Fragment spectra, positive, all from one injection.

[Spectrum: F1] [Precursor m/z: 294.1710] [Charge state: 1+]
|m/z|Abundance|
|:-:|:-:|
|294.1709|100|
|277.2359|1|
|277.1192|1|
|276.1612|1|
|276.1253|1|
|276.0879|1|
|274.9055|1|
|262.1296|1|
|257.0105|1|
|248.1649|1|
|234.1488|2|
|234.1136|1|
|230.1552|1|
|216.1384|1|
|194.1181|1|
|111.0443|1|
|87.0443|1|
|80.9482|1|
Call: Composition C16H24NO4+; not identified further. Elutes at 0.8 min.

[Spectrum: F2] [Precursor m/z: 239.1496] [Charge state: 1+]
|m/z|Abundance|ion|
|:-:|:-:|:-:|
|224.9324|4||
|221.1304|3||
|221.0939|2||
|195.1232|3||
|179.1062|3||
|177.1129|5|C8H17O4+ from *CCOCCOCCOCCO|
|175.1112|2||
|163.0756|2||
|161.0960|2||
|151.0968|4|C6H15O4+ from *OCCOCCOCCO|
|134.0128|2||
|133.0861|45|C6H13O3+ from *CCOCCOCCO|
|107.0704|2||
|89.0599|100|C4H9O2+ from *CCOCCO|
|87.0443|2||
|84.9599|5||
|84.0811|2||
|83.0492|2||
Call: Likely pentaethylene glycol, OCCOCCOCCOCCOCCO (C10H22O6, [M+H]+). Estimated probability 0.87. Elutes at 0.9 min.
Possible structures for C10H22O6 [M+H]+ (probability): pentaethylene glycol, OCCOCCOCCOCCOCCO, p=0.87 | other, p=0.13

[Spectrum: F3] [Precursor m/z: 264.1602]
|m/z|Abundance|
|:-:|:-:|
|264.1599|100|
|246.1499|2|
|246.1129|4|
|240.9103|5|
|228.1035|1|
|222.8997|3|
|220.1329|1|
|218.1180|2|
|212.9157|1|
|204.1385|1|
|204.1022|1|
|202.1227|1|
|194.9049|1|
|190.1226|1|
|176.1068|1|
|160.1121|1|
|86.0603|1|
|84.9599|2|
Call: Best ion formula, uncertain: C15H22NO3+. This scan alone may not settle the call. Elutes at 0.8 min.

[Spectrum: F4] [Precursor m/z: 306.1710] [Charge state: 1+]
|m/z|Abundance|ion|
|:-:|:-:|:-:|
|306.1712|100|C17H24NO4+ (precursor)|
|288.1628|2||
|288.1277|2||
|262.1809|2|C16H24NO2+|
|246.1498|1|C15H20NO2+|
|181.0498|1|C9H9O4+|
|160.0971|1|C7H14NO3+|
|138.0553|2|C7H8NO2+|
|130.0864|2|C6H12NO2+|
|126.0551|2|C6H8NO2+|
|121.0286|2|C7H5O2+|
|111.0441|2|C6H7O2+|
|110.0602|1|C6H8NO+|
|109.0648|1|C7H9O+|
|98.0602|1|C5H8NO+|
|97.0286|1|C5H5O2+|
|87.0444|1|C4H7O2+|
|83.0494|2|C5H7O+|
Call: Best ion formula, uncertain: C17H24NO4+. This scan alone may not settle the call. Estimated probability 0.66. Elutes at 0.9 min.

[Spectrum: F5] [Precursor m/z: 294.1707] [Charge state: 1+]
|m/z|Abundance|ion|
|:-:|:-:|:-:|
|294.1709|100|C16H24NO4+ (precursor)|
|277.1191|1||
|276.1620|1||
|276.1243|2||
|276.0876|1||
|262.1295|1||
|248.1655|1|C15H22NO2+|
|248.1253|1||
|234.1498|2|C14H20NO2+|
|232.1323|1||
|230.1553|1||
|144.0660|1|C6H10NO3+|
|138.0551|3|C7H8NO2+|
|126.0552|1|C6H8NO2+|
|111.0445|1|C6H7O2+|
|101.0598|1|C5H9O2+|
|87.0444|1|C4H7O2+|
|83.0494|1|C5H7O+|
Call: Best ion formula, uncertain: C16H24NO4+. Estimated probability 0.76. Elutes at 1.0 min.

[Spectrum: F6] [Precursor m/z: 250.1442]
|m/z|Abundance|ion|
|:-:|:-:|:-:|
|250.1443|100|C14H20NO3+ (precursor)|
|232.1528|4||
|232.1335|4|C14H18NO2+|
|232.0974|7||
|218.1024|1||
|206.1173|2|C12H16NO2+|
|204.1386|1|C13H18NO+|
|204.1018|3|C12H14NO2+|
|200.0924|1||
|190.1224|2|C12H16NO+|
|182.0815|1|C9H12NO3+|
|176.1067|1|C11H14NO+|
|140.0707|3|C7H10NO2+|
|138.0551|1|C7H8NO2+|
|126.0551|3|C6H8NO2+|
|98.0601|2|C5H8NO+|
|89.0598|1||
|84.0446|1|C4H6NO+|
Call: Composition C14H20NO3+; not identified further. Estimated probability 0.95. Elutes at 1.0 min.

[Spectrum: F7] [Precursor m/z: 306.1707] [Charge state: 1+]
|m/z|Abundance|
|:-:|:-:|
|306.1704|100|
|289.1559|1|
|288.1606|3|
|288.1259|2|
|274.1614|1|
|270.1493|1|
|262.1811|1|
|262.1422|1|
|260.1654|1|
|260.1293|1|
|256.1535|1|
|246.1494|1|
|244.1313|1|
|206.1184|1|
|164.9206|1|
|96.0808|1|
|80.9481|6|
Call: Composition C17H24NO4+; not identified further. This scan alone may not settle the call. Elutes at 0.8 min.

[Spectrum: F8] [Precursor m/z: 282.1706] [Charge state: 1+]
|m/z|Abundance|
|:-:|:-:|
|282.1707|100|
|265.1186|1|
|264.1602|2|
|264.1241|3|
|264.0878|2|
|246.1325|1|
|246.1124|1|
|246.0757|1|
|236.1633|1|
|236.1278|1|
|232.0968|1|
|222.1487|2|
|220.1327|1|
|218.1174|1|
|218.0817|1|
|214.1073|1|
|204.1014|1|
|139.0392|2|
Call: Ion C15H24NO4+, likely [M+H]+ of C15H23NO4; structure open. Elutes at 1.1 min.

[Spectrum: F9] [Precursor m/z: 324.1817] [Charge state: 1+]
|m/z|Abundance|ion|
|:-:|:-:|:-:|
|324.1808|100|C17H26NO5+ (precursor)|
|307.1283|2||
|306.1546|2||
|306.1025|1||
|292.1391|2||
|264.1603|1|C15H22NO3+|
|258.9275|1||
|181.0500|1|C9H9O4+|
|138.1280|5||
|130.0865|4||
|126.0552|1||
|121.0285|1|C7H5O2+|
|99.0443|1|C5H7O2+|
|98.0601|1||
|87.0443|2|C4H7O2+|
|85.0286|1|C4H5O2+|
|82.9451|1||
|80.9482|1||
Call: Best ion formula, uncertain: C17H26NO5+. This scan alone may not settle the call. Estimated probability 0.77. Elutes at 0.8 min.

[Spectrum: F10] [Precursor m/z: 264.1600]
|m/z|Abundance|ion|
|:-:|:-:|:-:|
|264.1598|100|C15H22NO3+ (precursor)|
|246.1519|2||
|246.1124|5||
|228.1052|1||
|222.1121|1|C12H16NO3+|
|220.1311|1||
|218.1177|2|C13H16NO2+|
|214.1076|1||
|204.1023|1|C12H14NO2+|
|202.1231|1|C13H16NO+|
|196.0965|1|C10H14NO3+|
|190.1224|1|C12H16NO+|
|176.1067|1|C11H14NO+|
|160.1116|1|C11H14N+|
|150.1285|1|C10H16N+|
|144.0658|1|C6H10NO3+|
|114.0551|1|C5H8NO2+|
|86.0602|1|C4H8NO+|
Call: Composition C15H22NO3+; not identified further. Estimated probability 0.95. Elutes at 0.9 min.

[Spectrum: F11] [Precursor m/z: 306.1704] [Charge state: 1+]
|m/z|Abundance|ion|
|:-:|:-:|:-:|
|306.1719|100|C17H24NO4+ (precursor)|
|289.1212|1||
|288.1624|2||
|288.1272|2||
|271.0823|1||
|262.1804|2|C16H24NO2+|
|262.1429|1||
|260.1289|1|C15H18NO3+|
|256.1548|1|C13H22NO4+|
|253.1082|1||
|246.1483|1|C15H20NO2+|
|242.1199|1||
|225.0753|1||
|207.0663|1|C11H11O4+|
|130.0864|2|C6H12NO2+|
|112.0758|1|C6H10NO+|
|111.0446|1|C6H7O2+|
|98.0603|1|C5H8NO+|
Call: Ion C17H24NO4+, likely [M+H]+ of C17H23NO4; structure open. This scan alone may not settle the call. Estimated probability 0.83. Elutes at 1.0 min.

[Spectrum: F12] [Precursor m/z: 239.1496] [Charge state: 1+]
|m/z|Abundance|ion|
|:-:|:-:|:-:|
|221.1312|2||
|203.1180|1||
|195.1234|2||
|180.8946|4||
|177.1127|4||
|151.0966|4||
|133.0861|42|C6H13O3+ from *CCOCCOCCO|
|107.0704|2||
|89.0599|100|C4H9O2+ from *CCOCCO|
|87.0443|2||
|84.0810|2||
|82.9452|1||
Call: Likely pentaethylene glycol, OCCOCCOCCOCCOCCO (C10H22O6, [M+H]+). Estimated probability 0.84. Elutes at 0.8 min.
Possible structures for C10H22O6 [M+H]+ (probability): pentaethylene glycol, OCCOCCOCCOCCOCCO, p=0.84 | other, p=0.16

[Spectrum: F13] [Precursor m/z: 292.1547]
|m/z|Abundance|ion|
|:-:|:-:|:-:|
|292.1557|100|C16H22NO4+ (precursor)|
|275.1408|1||
|275.1058|1||
|274.1818|1||
|274.1452|4||
|274.1086|3||
|264.1227|1|C14H18NO4+|
|257.0996|1||
|257.0671|1||
|246.1489|1|C15H20NO2+|
|246.1116|1||
|239.0907|1||
|232.1340|1|C14H18NO2+|
|230.1541|1|C15H20NO+|
|230.1180|1|C14H16NO2+|
|204.1015|1|C12H14NO2+|
|96.0807|1|C6H10N+|
|95.0493|1|C6H7O+|
Call: Composition C16H22NO4+; not identified further. Estimated probability 0.97. Elutes at 1.1 min.

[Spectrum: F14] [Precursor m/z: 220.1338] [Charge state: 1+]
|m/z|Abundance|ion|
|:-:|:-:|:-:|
|220.1335|100|C13H18NO2+ (precursor)|
|202.1232|3|C13H16NO+|
|202.1071|2||
|188.0920|2||
|174.1276|2|C12H16N+|
|170.0814|12||
|152.0709|3|C8H10NO2+|
|142.0864|2|C7H12NO2+|
|128.0707|13|C6H10NO2+|
|126.0551|6|C6H8NO2+|
|114.0550|1|C5H8NO2+|
|113.0599|2|C6H9O2+|
|111.0442|6|C6H7O2+|
|110.0602|4|C6H8NO+|
|86.0602|2|C4H8NO+|
|85.0285|1|C4H5O2+|
|84.0446|4|C4H6NO+|
|83.0494|3|C5H7O+|
Call: Ion C13H18NO2+, likely [M+H]+ of C13H17NO2; structure open. Estimated probability 0.80. Elutes at 1.0 min.

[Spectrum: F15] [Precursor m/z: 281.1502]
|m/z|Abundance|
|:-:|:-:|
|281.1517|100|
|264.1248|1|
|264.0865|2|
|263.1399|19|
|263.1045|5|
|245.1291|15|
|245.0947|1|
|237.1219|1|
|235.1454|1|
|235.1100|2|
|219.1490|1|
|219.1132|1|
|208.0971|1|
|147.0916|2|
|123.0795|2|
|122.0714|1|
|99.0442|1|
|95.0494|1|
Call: Neutral losses: H2O to 263.1399, 2 H2O to 245.1291. Formula candidates: C14H21N2O4+ (54% of fragment height). Top candidate: [M+H]+ of C14H20N2O4. Under C14H21N2O4+: main product ions: 263.1399 C14H19N2O3+, 245.1291 C14H17N2O2+, 219.1490 C13H19N2O+, 219.1132 C12H15N2O2+, 208.0971 C11H14NO3+, 147.0916 C9H11N2+, 99.0442 C5H7O2+, 95.0494 C6H7O+. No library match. Elutes at 1.0 min.

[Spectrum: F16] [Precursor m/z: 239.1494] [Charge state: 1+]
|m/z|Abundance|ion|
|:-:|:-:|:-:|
|239.1455|14||
|221.1295|1||
|221.0951|2||
|195.1236|3||
|177.1126|4|C8H17O4+ from *CCOCCOCCOCCO|
|151.0968|4||
|133.0861|43|C6H13O3+ from *CCOCCOCCO|
|107.0705|2||
|89.0599|100|C4H9O2+ from *CCOCCO|
|87.0442|2||
Call: Likely pentaethylene glycol, OCCOCCOCCOCCOCCO (C10H22O6, [M+H]+). Estimated probability 0.85. Elutes at 1.0 min.
Possible structures for C10H22O6 [M+H]+ (probability): pentaethylene glycol, OCCOCCOCCOCCOCCO, p=0.85 | other, p=0.15

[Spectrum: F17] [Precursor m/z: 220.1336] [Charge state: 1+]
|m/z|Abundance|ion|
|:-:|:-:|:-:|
|220.1336|100|C13H18NO2+ (precursor)|
|202.1234|2|C13H16NO+|
|202.1074|4||
|188.0920|3||
|174.1277|1|C12H16N+|
|170.0815|6||
|160.0972|2||
|152.0710|3|C8H10NO2+|
|146.0813|1||
|143.0704|1||
|128.0708|9|C6H10NO2+|
|126.0552|10|C6H8NO2+|
|114.0552|2|C5H8NO2+|
|111.0443|4|C6H7O2+|
|110.0603|5|C6H8NO+|
|86.0603|2|C4H8NO+|
|84.0446|6|C4H6NO+|
|83.0494|2|C5H7O+|
Call: Ion C13H18NO2+, likely [M+H]+ of C13H17NO2; structure open. Estimated probability 0.80. Elutes at 1.1 min.

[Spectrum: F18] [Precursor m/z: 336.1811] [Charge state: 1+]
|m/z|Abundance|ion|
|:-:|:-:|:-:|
|336.1823|100|C18H26NO5+ (precursor)|
|319.1310|3||
|318.1727|2||
|318.1385|4||
|292.1647|2||
|290.1434|2||
|239.1493|2||
|180.1022|2|C10H14NO2+|
|176.0923|6|C7H14NO4+|
|160.0972|3|C7H14NO3+|
|124.0760|1|C7H10NO+|
|112.0761|1|C6H10NO+|
|111.0443|2|C6H7O2+|
|101.0600|3|C5H9O2+|
|98.0604|1|C5H8NO+|
|97.0287|2|C5H5O2+|
|87.0442|1|C4H7O2+|
|85.0285|1|C4H5O2+|
Call: Best ion formula, uncertain: C18H26NO5+. This scan alone may not settle the call. Estimated probability 0.82. Elutes at 1.0 min.

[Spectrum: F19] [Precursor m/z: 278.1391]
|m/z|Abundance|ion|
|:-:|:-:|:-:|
|278.1400|100|C15H20NO4+ (precursor)|
|261.1262|1||
|260.1659|2||
|260.1295|5||
|260.0926|3||
|243.0880|1||
|242.1552|1||
|242.1202|1||
|234.1477|2||
|232.1333|2|C14H18NO2+|
|232.0979|1|C13H14NO3+|
|218.1181|2|C13H16NO2+|
|216.1389|1|C14H18NO+|
|204.1007|1||
|160.1123|1|C11H14N+|
|158.0815|1|C7H12NO3+|
|99.0440|1|C5H7O2+|
|95.0495|1|C6H7O+|
Call: Composition C15H20NO4+; not identified further. Estimated probability 1.00. Elutes at 1.0 min.

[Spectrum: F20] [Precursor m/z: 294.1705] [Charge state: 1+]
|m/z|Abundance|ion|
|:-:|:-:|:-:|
|294.1709|100|C16H24NO4+ (precursor)|
|277.1196|1||
|276.1610|2||
|276.1256|3||
|276.0880|2||
|262.1265|1||
|250.1788|1||
|248.1655|1|C15H22NO2+|
|248.1277|1|C14H18NO3+|
|234.1488|1|C14H20NO2+|
|234.1136|1|C13H16NO3+|
|232.1316|1||
|194.1176|1|C11H16NO2+|
|125.0601|1|C7H9O2+|
|111.0442|1|C6H7O2+|
|101.0602|1|C5H9O2+|
|85.0285|1|C4H5O2+|
|83.0493|1|C5H7O+|
Call: Composition C16H24NO4+; not identified further. Estimated probability 0.96. Elutes at 1.1 min.

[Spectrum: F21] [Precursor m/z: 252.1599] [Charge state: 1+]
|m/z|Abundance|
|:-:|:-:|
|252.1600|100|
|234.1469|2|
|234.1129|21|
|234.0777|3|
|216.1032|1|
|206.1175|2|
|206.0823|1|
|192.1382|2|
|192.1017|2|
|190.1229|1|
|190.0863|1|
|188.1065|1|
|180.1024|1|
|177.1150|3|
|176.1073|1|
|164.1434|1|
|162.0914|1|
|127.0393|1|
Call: Best ion formula, uncertain: C14H22NO3+. Elutes at 1.0 min.

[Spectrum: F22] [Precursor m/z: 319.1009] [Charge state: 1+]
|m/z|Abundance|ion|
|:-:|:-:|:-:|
|319.1005|100|C11H20NaO9+ (precursor)|
|301.1548|2||
|301.1192|2||
|301.0909|1||
|287.0746|2|C10H16NaO8+|
|275.1761|1||
|275.1412|1||
|273.1221|1||
|259.1078|1||
|215.0844|1||
|187.0581|7|C6H12NaO5+|
|180.1018|1||
|173.0795|1|C6H14NaO4+|
|173.0426|1|C5H10NaO5+|
|155.0316|1|C5H8NaO4+|
|111.0443|1|C6H7O2+|
|82.9451|1||
|80.9480|2||
Call: Ion C11H20NaO9+, likely [M+Na]+ of C11H20O9; structure open. Estimated probability 0.76. Elutes at 0.8 min.

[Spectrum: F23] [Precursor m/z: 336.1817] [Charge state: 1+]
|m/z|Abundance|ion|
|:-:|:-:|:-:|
|336.1813|100|C18H26NO5+ (precursor)|
|319.1252|1||
|318.1765|3||
|318.1382|2||
|304.1037|1||
|290.1418|1||
|272.1320|1||
|239.1487|2||
|176.0923|3|C7H14NO4+|
|160.0975|2|C7H14NO3+|
|112.0759|1|C6H10NO+|
|111.0440|1|C6H7O2+|
|101.0599|1|C5H9O2+|
|97.0284|1|C5H5O2+|
|89.0599|1||
|87.0443|1|C4H7O2+|
|85.0285|1|C4H5O2+|
|80.9482|1||
Call: Best ion formula, uncertain: C18H26NO5+. This scan alone may not settle the call. Estimated probability 0.74. Elutes at 0.8 min.

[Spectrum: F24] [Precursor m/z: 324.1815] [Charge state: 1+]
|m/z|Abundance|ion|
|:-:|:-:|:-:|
|324.1810|100|C17H26NO5+ (precursor)|
|307.1291|3||
|307.0930|1||
|306.1370|2||
|306.1003|3||
|264.1604|1|C15H22NO3+|
|146.0811|1||
|138.1279|3||
|130.0864|2||
|126.0551|1||
|111.0444|2|C6H7O2+|
|101.0599|1|C5H9O2+|
|99.0442|1|C5H7O2+|
|98.0603|1||
|97.0285|1|C5H5O2+|
|87.0443|2|C4H7O2+|
|85.0286|2|C4H5O2+|
|83.0494|1|C5H7O+|
Call: Best ion formula, uncertain: C17H26NO5+. This scan alone may not settle the call. Estimated probability 0.77. Elutes at 1.0 min.

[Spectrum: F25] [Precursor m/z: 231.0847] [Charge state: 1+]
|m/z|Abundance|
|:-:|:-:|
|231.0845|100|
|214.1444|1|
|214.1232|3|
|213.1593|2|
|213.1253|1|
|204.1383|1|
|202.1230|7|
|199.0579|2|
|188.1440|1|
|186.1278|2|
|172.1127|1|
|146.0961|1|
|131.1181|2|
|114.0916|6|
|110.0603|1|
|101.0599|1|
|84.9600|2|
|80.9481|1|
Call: Best ion formula, uncertain: C8H16NaO6+. This scan alone may not settle the call. Elutes at 0.8 min.

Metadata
Source given for the study: environmental samples
Acquired on: Q Exactive
Study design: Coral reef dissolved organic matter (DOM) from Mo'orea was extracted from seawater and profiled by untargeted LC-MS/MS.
Method: Q Exactive LC-MS/MS, PPL extract
Material: seawater DOM (PPL extract)
Setting: coral reef, Mo'orea
Title: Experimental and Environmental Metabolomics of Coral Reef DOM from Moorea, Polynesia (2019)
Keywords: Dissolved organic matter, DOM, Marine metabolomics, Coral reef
